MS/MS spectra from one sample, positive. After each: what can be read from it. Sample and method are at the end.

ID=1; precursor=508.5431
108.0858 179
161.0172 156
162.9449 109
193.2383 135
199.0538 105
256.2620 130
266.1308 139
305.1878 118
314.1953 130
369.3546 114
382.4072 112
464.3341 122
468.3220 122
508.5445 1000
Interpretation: Ion formula probably C34H70NO+. This scan alone may not settle the call. It comes off at 499 s.

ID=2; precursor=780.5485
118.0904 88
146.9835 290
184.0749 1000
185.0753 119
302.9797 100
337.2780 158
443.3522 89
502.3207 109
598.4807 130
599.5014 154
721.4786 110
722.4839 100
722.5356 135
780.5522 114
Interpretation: A weak lead: PC 36:5, C44H78NO8P, [M+H]+. It comes off at 507 s.
Peak formulas, by exact mass: 780.5522 = precursor; 721.4786 = C41H70O8P+ (C3H9N lost); 599.5014 = C39H67O4+; 443.3522 = C29H47O3+; 146.9835 = C4H4O4P+

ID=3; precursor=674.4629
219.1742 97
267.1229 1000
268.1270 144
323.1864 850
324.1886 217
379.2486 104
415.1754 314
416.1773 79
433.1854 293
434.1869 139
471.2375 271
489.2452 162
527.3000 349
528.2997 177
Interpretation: Likely CC(C)(C)c1cc(CCC(=O)OCC(CO)(CO)COC(=O)CCc2cc(C(C)(C)C)c(O)c(C(C)(C)C)c2)cc(C(C)(C)C)c1O (C39H60O8, [M+NH4]+). Class: Benzene and substituted derivatives. It comes off at 511 s.
Peak formulas, by exact mass: 489.2452 = C27H37O8+; 433.1854 = C23H29O8+; 379.2486 = C22H35O5+; 323.1864 = C18H27O5+; 267.1229 = C14H19O5+; 219.1742 = C15H23O+
Structure candidates for C39H60O8 [M+NH4]+, most likely first: 0.74 CC(C)(C)c1cc(CCC(=O)OCC(CO)(CO)COC(=O)CCc2cc(C(C)(C)C)c(O)c(C(C)(C)C)c2)cc(C(C)(C)C)c1O; 0.26 none of these

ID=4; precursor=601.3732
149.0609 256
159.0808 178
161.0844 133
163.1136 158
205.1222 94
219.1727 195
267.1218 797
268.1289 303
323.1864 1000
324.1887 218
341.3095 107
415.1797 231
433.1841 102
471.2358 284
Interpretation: Ion C35H53O8+, likely [M+H]+ of C35H52O8; structure open. Class: Benzene and substituted derivatives. It comes off at 511 s.
Peak formulas, by exact mass: 471.2358 = C27H35O7+; 433.1841 = C23H29O8+; 323.1864 = C18H27O5+; 267.1218 = C14H19O5+; 219.1727 = C15H23O+; 205.1222 = C13H17O2+; 159.0808 = C11H11O+; 149.0609 = C9H9O2+
Structure candidates for C35H52O8 [M+H]+, most likely first: 0.12 CC(C)(C)c1cc(CCC(=O)OCC(CO)(CO)COC(=O)CCc2cc(C(C)(C)C)c(O)c(C(C)(C)C)c2)ccc1O (in silico); 0.88 none of these

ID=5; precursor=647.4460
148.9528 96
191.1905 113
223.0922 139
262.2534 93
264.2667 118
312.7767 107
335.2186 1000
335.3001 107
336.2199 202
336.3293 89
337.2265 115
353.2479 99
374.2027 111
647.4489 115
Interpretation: Ion formula probably C36H64NaO8+. The call may need more than this one scan. It comes off at 523 s.

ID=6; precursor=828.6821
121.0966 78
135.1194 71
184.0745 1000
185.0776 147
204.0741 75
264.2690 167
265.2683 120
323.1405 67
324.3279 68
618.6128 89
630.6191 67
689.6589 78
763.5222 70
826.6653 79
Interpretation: Ion formula probably C48H95NO7P+. It comes off at 525 s.
Peak formulas, by exact mass: 689.6589 = C42H90O4P+; 630.6191 = C42H80NO2+; 324.3279 = C21H42NO+; 264.2690 = C18H34N+

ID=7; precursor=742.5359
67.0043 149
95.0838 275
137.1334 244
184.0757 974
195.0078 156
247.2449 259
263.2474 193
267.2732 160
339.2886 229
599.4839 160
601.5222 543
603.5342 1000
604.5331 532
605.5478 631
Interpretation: Ion formula probably C41H77NO8P+. Class: Glycerophospholipids. It comes off at 525 s.
Peak formulas, by exact mass: 605.5478 = C39H73O4+; 604.5331 = C38H70NO4+; 603.5342 = C39H71O4+; 601.5222 = C39H69O4+; 339.2886 = C21H39O3+; 184.0757 = C12H10NO+; 137.1334 = C10H17+

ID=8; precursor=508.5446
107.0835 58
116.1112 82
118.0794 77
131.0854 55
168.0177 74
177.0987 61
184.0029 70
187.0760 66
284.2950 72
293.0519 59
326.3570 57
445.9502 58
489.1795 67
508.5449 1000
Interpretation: Ion formula probably C34H70NO+. This scan alone may not settle the call. It comes off at 530 s.

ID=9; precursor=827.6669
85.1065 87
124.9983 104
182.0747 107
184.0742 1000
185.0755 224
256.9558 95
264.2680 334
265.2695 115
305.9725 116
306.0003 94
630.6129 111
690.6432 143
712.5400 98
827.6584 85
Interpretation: Ion formula probably C47H92N2O7P+. It comes off at 530 s.
Peak formulas, by exact mass: 827.6584 = precursor; 690.6432 = C44H84NO4+; 264.2680 = C18H34N+; 124.9983 = C4HN2O3+

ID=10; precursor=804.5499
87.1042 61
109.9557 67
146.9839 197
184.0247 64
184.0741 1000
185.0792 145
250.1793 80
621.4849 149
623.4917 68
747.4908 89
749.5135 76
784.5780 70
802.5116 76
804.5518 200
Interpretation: Likely the lipid PC 38:7 (C46H78NO8P, [M+H]+). It comes off at 539 s.
Peak formulas, by exact mass: 804.5518 = precursor; 749.5135 = C43H74O8P+ (C3H5N lost); 747.4908 = C43H72O8P+ (C3H7N lost); 250.1793 = C15H24NO2+; 184.0741 = C5H15NO4P+; 184.0247 = C7H6NO5+; 146.9839 = C4H4O4P+

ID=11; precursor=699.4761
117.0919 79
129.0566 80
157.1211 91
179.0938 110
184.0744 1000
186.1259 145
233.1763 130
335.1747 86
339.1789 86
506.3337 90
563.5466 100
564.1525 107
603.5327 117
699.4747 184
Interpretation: Low-mass fragments fit 117.0919 C6H13O2+. It comes off at 547 s.

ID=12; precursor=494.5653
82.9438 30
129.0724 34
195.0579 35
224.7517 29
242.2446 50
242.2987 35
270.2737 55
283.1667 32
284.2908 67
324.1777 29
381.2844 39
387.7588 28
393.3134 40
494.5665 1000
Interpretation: Ion formula probably C34H72N+. This scan alone may not settle the call. It comes off at 548 s.

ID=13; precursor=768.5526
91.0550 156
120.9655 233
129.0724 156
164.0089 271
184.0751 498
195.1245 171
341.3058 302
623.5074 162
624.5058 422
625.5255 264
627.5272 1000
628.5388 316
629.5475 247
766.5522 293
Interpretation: Ion formula probably C43H79NO8P+. Class: Glycerophospholipids. It comes off at 549 s.
Peak formulas, by exact mass: 628.5388 = C37H75NO4P+; 623.5074 = C41H67O4+; 341.3058 = C21H41O3+; 184.0751 = C12H10NO+; 91.0550 = C7H7+

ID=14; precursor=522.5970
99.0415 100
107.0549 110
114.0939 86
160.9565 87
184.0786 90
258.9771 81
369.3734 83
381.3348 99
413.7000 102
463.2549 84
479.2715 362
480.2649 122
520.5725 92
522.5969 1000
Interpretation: Ion formula probably C36H76N+. It comes off at 557 s.

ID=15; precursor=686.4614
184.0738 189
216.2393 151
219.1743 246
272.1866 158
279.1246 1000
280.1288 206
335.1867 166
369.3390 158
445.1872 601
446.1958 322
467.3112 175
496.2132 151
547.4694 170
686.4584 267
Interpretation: Ion C40H64NO8+, likely [M+NH4]+ of C40H60O8; structure open. Class: Benzene and substituted derivatives. This scan alone may not settle the call. It comes off at 557 s.
Peak formulas, by exact mass: 686.4584 = precursor; 445.1872 = C24H29O8+; 335.1867 = C19H27O5+; 279.1246 = C15H19O5+; 272.1866 = C14H26NO4+; 219.1743 = C15H23O+

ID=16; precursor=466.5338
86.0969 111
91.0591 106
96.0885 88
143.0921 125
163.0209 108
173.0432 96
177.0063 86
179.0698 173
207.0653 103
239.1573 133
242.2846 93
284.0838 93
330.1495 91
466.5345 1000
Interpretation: Ion formula probably C32H68N+. This scan alone may not settle the call. It comes off at 560 s.

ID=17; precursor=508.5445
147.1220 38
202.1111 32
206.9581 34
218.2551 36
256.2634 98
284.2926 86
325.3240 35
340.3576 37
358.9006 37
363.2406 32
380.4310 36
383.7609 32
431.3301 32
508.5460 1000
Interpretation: Ion formula probably C34H70NO+. It comes off at 562 s.

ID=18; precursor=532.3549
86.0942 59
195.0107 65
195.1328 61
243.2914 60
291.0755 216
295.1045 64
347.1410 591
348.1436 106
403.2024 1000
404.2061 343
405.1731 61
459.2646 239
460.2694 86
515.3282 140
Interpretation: Ion formula probably C31H51NO4P+. This ion alone may not settle the call. It comes off at 574 s.
Peak formulas, by exact mass: 515.3282 = C31H48O4P+ (NH3 lost); 459.2646 = C27H40O4P+ (C4H11N lost); 403.2024 = C23H32O4P+; 347.1410 = C19H24O4P+

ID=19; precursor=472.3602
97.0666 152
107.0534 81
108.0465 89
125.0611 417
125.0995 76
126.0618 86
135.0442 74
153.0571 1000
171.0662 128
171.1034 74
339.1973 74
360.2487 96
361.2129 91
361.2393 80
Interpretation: Low-mass fragments fit 125.0611 C7H9O2+. It comes off at 580 s.

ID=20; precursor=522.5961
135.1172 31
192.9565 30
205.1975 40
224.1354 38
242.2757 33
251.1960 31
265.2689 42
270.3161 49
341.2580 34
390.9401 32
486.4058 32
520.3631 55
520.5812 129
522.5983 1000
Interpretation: Ion formula probably C36H76N+. It comes off at 583 s.

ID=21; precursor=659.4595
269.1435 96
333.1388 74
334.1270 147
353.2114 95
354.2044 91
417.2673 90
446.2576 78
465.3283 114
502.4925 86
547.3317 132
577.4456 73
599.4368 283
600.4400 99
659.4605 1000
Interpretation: Ion formula probably C36H64N2NaO7+. The call may need more than this one scan. It comes off at 584 s.
Peak formulas, by exact mass: 659.4605 = precursor; 599.4368 = C34H60N2NaO5+ (C2H4O2 lost); 547.3317 = C28H48N2NaO7+; 465.3283 = C24H46N2NaO5+; 417.2673 = C25H37O5+

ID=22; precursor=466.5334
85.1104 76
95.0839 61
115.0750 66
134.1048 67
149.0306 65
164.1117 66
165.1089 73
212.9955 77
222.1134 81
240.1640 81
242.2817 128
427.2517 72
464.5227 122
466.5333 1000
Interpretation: Ion formula probably C32H68N+. It comes off at 591 s.

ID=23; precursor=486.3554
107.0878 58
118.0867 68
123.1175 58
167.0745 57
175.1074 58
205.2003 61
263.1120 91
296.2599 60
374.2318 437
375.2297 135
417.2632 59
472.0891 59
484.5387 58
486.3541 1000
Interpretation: Low-mass fragments fit 123.1175 C9H15+, 118.0867 C5H12NO2+. It comes off at 592 s.

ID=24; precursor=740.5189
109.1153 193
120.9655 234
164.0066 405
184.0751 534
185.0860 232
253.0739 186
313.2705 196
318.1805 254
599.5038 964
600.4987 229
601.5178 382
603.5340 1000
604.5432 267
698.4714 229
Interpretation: Ion formula C41H75NO8P+; adduct and structure open. This scan alone may not settle the call. It comes off at 598 s.
Peak formulas, by exact mass: 698.4714 = C38H69NO8P+ (C3H6 lost); 603.5340 = C39H71O4+; 601.5178 = C39H69O4+; 600.4987 = C38H66NO4+; 599.5038 = C39H67O4+; 318.1805 = C15H29NO4P+; 184.0751 = C12H10NO+

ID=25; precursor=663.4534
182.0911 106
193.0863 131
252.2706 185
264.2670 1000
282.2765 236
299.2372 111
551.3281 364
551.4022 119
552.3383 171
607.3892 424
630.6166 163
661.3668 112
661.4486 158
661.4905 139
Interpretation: Ion formula C42H64O4P+; adduct and structure open. This scan alone may not settle the call. Some main peaks are unassigned, so the spectrum may be mixed. It comes off at 604 s.

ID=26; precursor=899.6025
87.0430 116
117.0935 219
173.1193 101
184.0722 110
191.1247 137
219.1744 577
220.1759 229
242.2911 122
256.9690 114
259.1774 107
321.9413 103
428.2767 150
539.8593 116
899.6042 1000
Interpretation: Ion formula probably C56H83O9+. This ion alone may not settle the call. It comes off at 607 s.

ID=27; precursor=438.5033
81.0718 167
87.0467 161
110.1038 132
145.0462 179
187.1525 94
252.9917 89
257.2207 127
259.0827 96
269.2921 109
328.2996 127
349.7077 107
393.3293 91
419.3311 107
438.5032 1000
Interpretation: Ion formula probably C30H64N+. This scan alone may not settle the call. Some main peaks are unassigned, so the spectrum may be mixed. It comes off at 608 s.

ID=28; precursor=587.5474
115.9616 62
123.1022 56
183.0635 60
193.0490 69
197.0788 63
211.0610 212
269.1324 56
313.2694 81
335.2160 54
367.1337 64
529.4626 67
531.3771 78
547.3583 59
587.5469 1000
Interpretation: Ion formula probably C36H72N2NaO2+. This ion alone may not settle the call. It comes off at 612 s.

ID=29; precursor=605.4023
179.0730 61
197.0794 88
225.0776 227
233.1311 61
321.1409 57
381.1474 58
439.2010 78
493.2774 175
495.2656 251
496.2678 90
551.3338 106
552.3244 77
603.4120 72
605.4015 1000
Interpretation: Not annotated. It comes off at 613 s.

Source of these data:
Species named by the depositors: Homo sapiens
Instrument: maXis
Study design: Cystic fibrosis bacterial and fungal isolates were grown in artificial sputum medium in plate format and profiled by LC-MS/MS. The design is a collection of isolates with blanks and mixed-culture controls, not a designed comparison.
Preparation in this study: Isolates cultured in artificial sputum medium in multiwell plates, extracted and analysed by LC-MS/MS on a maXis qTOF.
Material: culture
Medium: artificial sputum medium
Data set: CF Strains ASM Media
Accession: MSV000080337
